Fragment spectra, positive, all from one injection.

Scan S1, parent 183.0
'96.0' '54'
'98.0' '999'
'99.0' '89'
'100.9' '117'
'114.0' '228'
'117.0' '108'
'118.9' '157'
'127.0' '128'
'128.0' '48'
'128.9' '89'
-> Likely inorganic or metal-containing ion. RT = 521 s

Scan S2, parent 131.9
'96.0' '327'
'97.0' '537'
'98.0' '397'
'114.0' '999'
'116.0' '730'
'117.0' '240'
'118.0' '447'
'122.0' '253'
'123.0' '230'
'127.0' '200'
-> Likely inorganic or metal-containing ion. This scan alone may not settle the call. RT = 471 s

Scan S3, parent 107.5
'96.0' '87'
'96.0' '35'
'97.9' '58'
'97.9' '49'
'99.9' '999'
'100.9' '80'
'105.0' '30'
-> Likely inorganic or metal-containing ion. RT = 514 s

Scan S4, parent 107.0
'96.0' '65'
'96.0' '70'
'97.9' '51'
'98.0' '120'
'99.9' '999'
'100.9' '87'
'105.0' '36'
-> Likely inorganic or metal-containing ion. RT = 459 s

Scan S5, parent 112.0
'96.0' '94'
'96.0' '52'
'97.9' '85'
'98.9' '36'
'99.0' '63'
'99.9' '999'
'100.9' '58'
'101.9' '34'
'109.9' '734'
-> Likely inorganic or metal-containing ion. RT = 446 s

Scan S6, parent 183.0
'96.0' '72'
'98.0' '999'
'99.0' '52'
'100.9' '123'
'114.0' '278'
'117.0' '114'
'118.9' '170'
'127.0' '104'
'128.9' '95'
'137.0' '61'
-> Likely inorganic or metal-containing ion. RT = 509 s

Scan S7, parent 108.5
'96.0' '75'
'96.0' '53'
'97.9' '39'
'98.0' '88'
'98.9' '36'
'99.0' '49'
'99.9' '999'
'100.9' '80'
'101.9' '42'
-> Likely inorganic or metal-containing ion. RT = 525 s

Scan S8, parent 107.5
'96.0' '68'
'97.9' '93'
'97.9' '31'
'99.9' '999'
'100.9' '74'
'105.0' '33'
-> Likely inorganic or metal-containing ion. RT = 406 s

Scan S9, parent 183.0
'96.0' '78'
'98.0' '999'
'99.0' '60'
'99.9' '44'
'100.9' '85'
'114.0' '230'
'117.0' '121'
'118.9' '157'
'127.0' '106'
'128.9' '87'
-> Likely inorganic or metal-containing ion. RT = 435 s

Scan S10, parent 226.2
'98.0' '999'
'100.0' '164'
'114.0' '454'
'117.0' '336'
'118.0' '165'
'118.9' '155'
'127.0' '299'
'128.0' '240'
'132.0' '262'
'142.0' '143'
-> Tentative composition C13H24NO2+. This spectrum alone may not be enough to confirm it. RT = 453 s

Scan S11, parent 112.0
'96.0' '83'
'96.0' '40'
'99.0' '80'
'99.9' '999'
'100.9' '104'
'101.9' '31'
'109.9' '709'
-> Tentative composition CH7NO3P+. RT = 488 s

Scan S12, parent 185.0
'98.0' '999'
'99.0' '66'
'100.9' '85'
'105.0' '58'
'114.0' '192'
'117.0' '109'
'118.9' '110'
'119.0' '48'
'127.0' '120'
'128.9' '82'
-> Likely inorganic or metal-containing ion. RT = 453 s

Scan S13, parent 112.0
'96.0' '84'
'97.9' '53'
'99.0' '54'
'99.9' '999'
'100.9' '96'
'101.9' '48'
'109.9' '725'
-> Likely inorganic or metal-containing ion. RT = 508 s

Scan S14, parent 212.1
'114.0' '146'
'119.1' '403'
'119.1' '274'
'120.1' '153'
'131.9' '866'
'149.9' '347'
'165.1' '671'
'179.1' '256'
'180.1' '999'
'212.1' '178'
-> Tentative composition C15H18N+. RT = 429 s

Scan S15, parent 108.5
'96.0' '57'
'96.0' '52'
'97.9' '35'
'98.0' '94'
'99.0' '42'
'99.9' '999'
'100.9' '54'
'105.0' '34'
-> Likely inorganic or metal-containing ion. RT = 458 s

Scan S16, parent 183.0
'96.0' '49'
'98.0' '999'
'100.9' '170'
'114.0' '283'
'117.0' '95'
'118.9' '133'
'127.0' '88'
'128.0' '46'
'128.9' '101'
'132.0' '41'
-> Likely inorganic or metal-containing ion. RT = 391 s

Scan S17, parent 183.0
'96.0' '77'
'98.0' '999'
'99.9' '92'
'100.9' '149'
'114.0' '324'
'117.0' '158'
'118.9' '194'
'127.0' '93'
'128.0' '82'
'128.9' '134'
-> Likely inorganic or metal-containing ion. RT = 459 s

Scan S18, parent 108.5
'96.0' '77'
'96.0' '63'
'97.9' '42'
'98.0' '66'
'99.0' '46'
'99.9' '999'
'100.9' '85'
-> Likely inorganic or metal-containing ion. RT = 485 s

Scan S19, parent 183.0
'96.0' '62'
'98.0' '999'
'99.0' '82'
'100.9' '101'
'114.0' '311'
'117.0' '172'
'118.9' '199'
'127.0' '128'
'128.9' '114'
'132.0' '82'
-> Likely inorganic or metal-containing ion. RT = 517 s

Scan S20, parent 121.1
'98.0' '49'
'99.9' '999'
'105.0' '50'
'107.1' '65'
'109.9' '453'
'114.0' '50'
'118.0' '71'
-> Likely inorganic or metal-containing ion. RT = 479 s

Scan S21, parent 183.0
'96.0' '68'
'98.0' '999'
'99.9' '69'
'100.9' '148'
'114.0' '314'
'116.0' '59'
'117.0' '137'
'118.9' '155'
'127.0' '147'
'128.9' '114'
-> Likely inorganic or metal-containing ion. RT = 420 s

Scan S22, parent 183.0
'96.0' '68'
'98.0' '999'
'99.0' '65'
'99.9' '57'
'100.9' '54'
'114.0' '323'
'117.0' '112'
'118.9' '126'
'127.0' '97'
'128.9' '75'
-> Likely inorganic or metal-containing ion. RT = 466 s

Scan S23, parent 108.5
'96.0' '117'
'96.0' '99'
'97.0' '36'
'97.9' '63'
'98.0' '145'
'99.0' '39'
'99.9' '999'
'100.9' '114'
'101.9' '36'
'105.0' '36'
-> Likely inorganic or metal-containing ion. RT = 427 s

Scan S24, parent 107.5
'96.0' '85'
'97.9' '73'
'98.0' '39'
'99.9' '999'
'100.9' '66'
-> Likely inorganic or metal-containing ion. RT = 477 s

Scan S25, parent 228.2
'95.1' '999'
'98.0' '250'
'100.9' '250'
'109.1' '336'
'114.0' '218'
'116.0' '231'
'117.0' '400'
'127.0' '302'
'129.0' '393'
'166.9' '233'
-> Tentative composition C13H26NO2+. RT = 500 s

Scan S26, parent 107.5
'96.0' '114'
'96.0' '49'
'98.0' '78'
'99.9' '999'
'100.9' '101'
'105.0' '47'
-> Likely inorganic or metal-containing ion. RT = 468 s

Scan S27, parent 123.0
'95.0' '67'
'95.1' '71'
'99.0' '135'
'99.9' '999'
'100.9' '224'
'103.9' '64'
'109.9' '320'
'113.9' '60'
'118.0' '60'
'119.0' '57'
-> Likely inorganic or metal-containing ion. RT = 522 s

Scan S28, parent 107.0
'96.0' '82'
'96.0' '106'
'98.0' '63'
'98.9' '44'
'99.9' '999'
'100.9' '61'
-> Likely inorganic or metal-containing ion. RT = 480 s

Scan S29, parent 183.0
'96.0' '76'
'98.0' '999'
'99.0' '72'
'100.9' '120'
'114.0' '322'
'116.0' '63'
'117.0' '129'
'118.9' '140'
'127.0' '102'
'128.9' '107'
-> Likely inorganic or metal-containing ion. RT = 484 s

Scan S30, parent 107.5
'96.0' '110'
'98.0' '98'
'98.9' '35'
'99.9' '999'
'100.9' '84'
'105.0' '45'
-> Likely inorganic or metal-containing ion. RT = 523 s

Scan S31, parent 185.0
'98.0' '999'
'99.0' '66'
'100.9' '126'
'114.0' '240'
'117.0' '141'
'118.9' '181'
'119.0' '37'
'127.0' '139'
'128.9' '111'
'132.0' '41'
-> Likely inorganic or metal-containing ion. RT = 394 s

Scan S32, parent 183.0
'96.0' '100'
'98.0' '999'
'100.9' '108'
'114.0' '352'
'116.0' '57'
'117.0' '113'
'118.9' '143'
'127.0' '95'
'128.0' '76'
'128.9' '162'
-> Likely inorganic or metal-containing ion. RT = 492 s

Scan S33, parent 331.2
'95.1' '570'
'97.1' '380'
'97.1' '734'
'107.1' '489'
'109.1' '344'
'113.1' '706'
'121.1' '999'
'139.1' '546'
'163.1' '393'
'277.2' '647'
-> Fragment formulas: 113.1 C7H13O+, 97.1 C7H13+. Tentative composition C18H35O5+. RT = 500 s

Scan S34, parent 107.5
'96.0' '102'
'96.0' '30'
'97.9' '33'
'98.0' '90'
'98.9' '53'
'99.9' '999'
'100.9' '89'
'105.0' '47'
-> Likely inorganic or metal-containing ion. RT = 422 s

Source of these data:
Instrument: compact
Method: LC-MS/MS, Bruker compact
Run type: blank
Study: 20200304 WT laeA P.solitum extracts
Repository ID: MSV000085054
